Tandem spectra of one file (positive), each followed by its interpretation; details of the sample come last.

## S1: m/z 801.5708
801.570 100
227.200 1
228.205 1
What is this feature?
Tentatively CCCCCCCCCCCC(=O)OCCOCCOCCOCCOCCOCCOCCOCCOCCOC(=O)CCCCCCCCCCC or a related isomer (C42H82O12, [M+Na]+). Class: Glycerolipids. This ion alone may not settle the call. tR 9.8 min.

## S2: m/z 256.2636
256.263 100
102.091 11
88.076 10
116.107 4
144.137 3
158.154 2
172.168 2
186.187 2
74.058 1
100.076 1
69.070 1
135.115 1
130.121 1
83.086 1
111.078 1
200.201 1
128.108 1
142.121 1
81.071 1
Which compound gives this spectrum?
[M+H]+ of C16H33NO; probably amylamine-C11:0, CCCCCCCCCCC(=O)NCCCCC or a near isomer. Class: Fatty Acyls. tR 7.9 min.

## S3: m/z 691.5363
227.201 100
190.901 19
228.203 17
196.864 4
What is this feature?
Best ion formula, uncertain: C38H75O10+. This ion alone may not settle the call. tR 9.9 min.

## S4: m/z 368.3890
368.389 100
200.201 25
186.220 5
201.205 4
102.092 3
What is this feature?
Best ion formula, uncertain: C24H50NO+. This scan alone may not settle the call. tR 9.8 min.

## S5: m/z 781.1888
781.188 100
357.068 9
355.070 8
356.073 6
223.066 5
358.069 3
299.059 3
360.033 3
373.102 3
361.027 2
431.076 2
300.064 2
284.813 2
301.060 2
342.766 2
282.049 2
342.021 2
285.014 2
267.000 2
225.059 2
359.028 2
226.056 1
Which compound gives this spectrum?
Likely siloxane background ion. This scan alone may not settle the call. tR 9.9 min.

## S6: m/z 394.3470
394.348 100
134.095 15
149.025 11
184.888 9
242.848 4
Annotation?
Best ion formula, uncertain: C28H44N+. tR 9.9 min.

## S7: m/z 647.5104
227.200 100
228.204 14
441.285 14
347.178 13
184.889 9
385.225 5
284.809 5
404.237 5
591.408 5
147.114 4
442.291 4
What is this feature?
C36H71O9+; most likely C36H70O9 as [M+H]+. No structure assigned. tR 10.0 min.
Ranked candidates: 0.25 CCCCCCCCCCCC(=O)OCCOCCOCCOCCOCCOCCOC(=O)CCCCCCCCCCC as [M+H]+; 0.05 CCCCCCCCCCCC(=O)OCCOCCOCCOCCOCCOCCOCCOCCOCCCCCCCC as [M+H-H2O]+; 0.70 other

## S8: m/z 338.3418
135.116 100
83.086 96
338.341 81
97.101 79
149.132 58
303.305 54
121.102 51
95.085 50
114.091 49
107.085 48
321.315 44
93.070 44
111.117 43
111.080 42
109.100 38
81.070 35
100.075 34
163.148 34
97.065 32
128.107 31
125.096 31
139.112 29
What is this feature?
C22H44NO+; most likely C22H43NO as [M+H]+. No structure assigned. Class: Fatty Acyls. tR 9.3 min.

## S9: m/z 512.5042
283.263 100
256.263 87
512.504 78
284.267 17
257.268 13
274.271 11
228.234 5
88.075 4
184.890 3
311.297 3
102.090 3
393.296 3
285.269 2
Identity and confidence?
The ion is C32H66NO3+. This scan alone may not settle the call. tR 9.2 min.

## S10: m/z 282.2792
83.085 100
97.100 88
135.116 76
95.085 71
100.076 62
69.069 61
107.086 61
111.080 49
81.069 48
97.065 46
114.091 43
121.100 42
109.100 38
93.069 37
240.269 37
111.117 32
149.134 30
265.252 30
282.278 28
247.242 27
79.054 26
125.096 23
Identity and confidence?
Fragment formulas: 135.116 C10H15+, 97.100 C7H13+, 95.085 C7H11+, 83.085 C6H11+. Tentatively the lipid FA 18:1 amide (C18H35NO, [M+H]+). tR 8.1 min.

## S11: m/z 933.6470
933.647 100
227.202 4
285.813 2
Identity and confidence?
Best ion formula, uncertain: C48H94NaO15+. This ion alone may not settle the call. tR 9.7 min.

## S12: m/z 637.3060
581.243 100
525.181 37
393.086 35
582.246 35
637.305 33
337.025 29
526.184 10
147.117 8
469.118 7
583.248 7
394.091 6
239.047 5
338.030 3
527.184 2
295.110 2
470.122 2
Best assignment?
Best ion formula, uncertain: C33H51O8P2+. tR 8.3 min.
Ranked candidates for C33H50O8P2 [M+H]+: 0.47 CC(C)(C)c1ccc(OP2(=O)OCC3(CO2)COP(=O)(Oc2ccc(C(C)(C)C)cc2C(C)(C)C)OC3)c(C(C)(C)C)c1; 0.53 other

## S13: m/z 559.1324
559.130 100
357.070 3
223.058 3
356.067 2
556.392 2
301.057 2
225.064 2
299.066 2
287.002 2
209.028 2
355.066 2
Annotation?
Likely siloxane background ion. This scan alone may not settle the call. tR 8.4 min.

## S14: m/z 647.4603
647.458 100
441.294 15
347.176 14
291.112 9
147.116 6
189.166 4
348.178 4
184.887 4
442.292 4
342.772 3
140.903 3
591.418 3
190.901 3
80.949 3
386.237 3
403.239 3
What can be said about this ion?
The ion is C42H64O3P+. This scan alone may not settle the call. tR 10.1 min.

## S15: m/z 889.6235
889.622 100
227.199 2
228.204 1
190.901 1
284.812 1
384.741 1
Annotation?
Best ion formula, uncertain: C46H90NaO14+. This scan alone may not settle the call. tR 9.7 min.

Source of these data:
Source given for the study: Marine Sediment
Instrument: impact
Study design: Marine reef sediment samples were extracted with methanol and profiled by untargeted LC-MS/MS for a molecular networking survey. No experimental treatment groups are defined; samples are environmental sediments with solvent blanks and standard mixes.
Extract: 50% methanol
Method: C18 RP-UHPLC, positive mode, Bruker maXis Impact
Material: marine reef sediment
Data set: SEED Sediment Samples Dec 2018
